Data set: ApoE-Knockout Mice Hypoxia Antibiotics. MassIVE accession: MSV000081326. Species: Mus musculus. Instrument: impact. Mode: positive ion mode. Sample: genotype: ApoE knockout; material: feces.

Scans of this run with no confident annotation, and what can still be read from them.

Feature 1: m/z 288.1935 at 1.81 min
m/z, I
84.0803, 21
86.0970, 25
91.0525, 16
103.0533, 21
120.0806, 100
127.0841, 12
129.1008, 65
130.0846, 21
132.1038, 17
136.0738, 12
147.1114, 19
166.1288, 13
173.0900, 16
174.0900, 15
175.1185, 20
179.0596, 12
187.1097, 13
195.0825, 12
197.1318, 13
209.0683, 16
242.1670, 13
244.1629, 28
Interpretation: Fragments with one fitting formula: 120.0806 C8H10N+, 103.0533 C8H7+, 84.0803 C5H10N+. Commonly read as 120.0806 (phenylalanine immonium), 84.0803 (lysine or pipecolate immonium), though other structures fit.

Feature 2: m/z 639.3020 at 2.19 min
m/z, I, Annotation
148.0749, 13, C9H10NO+
166.0856, 35, C9H12NO2+
168.1011, 9, C9H14NO2+
180.0993, 9, 
194.0804, 22, C10H12NO3+
196.0952, 5, C10H14NO3+
273.1600, 12, C16H21N2O2+
291.1686, 9, C16H23N2O3+
301.1535, 22, C17H21N2O3+
303.1685, 7, C17H23N2O3+
319.1638, 13, C17H23N2O4+
321.1780, 10, C17H25N2O4+
345.1433, 100, C18H21N2O5+
346.1482, 30, 
347.1553, 8, C13H23N4O7+
359.1566, 7, C19H23N2O5+
377.1721, 6, C24H25O4+
470.2253, 7, C25H32N3O6+
471.2363, 5, 
472.2412, 12, C25H34N3O6+
497.2163, 6, C28H33O8+
639.3016, 9, C33H43N4O9+ precursor
Interpretation: Tentative composition C33H43N4O9+. Another ion of the same compound would help confirm this.

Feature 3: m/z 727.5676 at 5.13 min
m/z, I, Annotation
86.0924, 17, 
121.1113, 9, 
146.9812, 78, C2H5NaO4P+
157.1021, 10, 
184.0731, 100, 
337.2812, 10, C18H38N2NaO2+
361.2626, 11, 
522.5203, 11, C34H68NO2+
523.4725, 15, 
523.5324, 10, 
542.4941, 15, 
544.5018, 69, C34H67NNaO2+
545.4564, 10, 
545.5051, 24, 
546.4581, 18, 
546.5090, 11, 
668.4227, 12, 
668.4982, 54, C36H72NNaO6P+
669.4610, 11, 
669.5020, 22, 
725.5665, 11, 
727.5699, 23, 
Interpretation: Tentative composition C39H81N2NaO6P+. This scan alone may not settle the call.

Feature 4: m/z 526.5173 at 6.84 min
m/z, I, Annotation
122.1038, 8, 
125.0967, 7, 
230.1081, 7, 
238.2516, 17, C16H32N+
250.2517, 100, C17H32N+
251.1669, 9, 
251.2561, 29, 
253.2673, 7, 
264.2686, 42, C18H34N+
266.2198, 8, 
268.2674, 19, 
269.2599, 10, 
269.3040, 8, 
270.2755, 15, 
271.2503, 9, 
282.2800, 38, 
283.2866, 12, 
300.2864, 19, 
301.2937, 16, 
523.6056, 13, 
524.6077, 7, 
526.5109, 27, C33H68NO3+ precursor
Interpretation: Tentative composition C33H68NO3+.
